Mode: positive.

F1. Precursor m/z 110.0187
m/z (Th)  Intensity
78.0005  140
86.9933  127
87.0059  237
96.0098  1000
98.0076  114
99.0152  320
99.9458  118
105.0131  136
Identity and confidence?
Probably not a sample metabolite as such: magnesium adduct ion, MgC2H7O2Na+. A better scan would help confirm this. RT = 2.2 min

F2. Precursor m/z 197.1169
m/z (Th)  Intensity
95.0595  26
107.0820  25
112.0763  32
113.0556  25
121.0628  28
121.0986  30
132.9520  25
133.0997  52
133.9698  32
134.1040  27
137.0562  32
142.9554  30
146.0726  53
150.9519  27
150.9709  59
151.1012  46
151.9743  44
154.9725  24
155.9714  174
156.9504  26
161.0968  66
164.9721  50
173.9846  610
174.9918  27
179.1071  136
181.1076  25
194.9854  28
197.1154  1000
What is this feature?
Ion C11H17O3+, likely [M+H]+ of C11H16O3; structure open. RT = 2.3 min

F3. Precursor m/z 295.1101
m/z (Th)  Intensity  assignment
85.0103  279  C4H5S+
95.0482  60  C6H7O+
102.0375  260  C4H8NS+
115.9604  44
120.0794  161  C8H10N+
130.0251  70
131.0222  47
132.0734  29
166.0849  159  C9H12NO2+
174.9820  47
190.0243  49
192.1002  135  C11H14NO2+
193.1037  81  C12H17S+
196.0832  44  C9H12N2O3+•
206.0597  117
211.0710  55
212.9557  55
217.1941  44
225.0886  65
228.0016  39
229.0008  107
235.1236  62
237.0735  57
249.0236  57
249.1041  52  C13H17N2OS+
259.9750  47
286.1266  65
295.1092  1000  precursor
Identity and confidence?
Best ion formula, uncertain: C14H19N2O3S+. RT = 2.3 min

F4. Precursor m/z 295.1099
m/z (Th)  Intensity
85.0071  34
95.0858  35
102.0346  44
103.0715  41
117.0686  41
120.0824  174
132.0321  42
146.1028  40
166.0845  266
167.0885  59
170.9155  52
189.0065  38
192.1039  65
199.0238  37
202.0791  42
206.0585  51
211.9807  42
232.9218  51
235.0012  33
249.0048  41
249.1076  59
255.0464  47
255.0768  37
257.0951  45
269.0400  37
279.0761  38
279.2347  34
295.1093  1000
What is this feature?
The ion is C14H19N2O3S+. A better scan would help confirm this. RT = 2.3 min

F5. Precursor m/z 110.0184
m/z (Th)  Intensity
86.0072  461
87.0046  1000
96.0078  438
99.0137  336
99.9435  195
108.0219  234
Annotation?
Probably not a sample metabolite as such: magnesium adduct ion, MgC2H7O2Na+. RT = 2.4 min

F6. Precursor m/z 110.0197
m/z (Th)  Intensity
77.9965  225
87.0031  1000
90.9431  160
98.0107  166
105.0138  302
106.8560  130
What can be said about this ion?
Probably not a sample metabolite as such: magnesium adduct ion, MgC2H4N3O+. A better scan would help confirm this. RT = 2.4 min

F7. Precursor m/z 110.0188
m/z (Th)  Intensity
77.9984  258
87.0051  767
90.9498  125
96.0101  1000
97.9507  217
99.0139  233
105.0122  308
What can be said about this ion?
Probably not a sample metabolite as such: magnesium adduct ion, MgC2H7O2Na+. A better scan would help confirm this. RT = 2.5 min

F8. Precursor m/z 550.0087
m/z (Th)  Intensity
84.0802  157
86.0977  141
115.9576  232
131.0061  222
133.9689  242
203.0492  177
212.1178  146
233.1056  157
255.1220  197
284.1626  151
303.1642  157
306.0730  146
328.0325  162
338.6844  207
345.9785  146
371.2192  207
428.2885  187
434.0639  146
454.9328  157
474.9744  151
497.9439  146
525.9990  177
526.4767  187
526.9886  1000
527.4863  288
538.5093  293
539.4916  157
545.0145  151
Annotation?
Losses from the precursor: C2H5NO2 to 474.9744. Fragments with one fitting formula: 84.0802 C5H10N+. RT = 2.5 min

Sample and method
Source: Mus musculus
MS platform: maXis
Run details: health: autism spectrum disorder model
Data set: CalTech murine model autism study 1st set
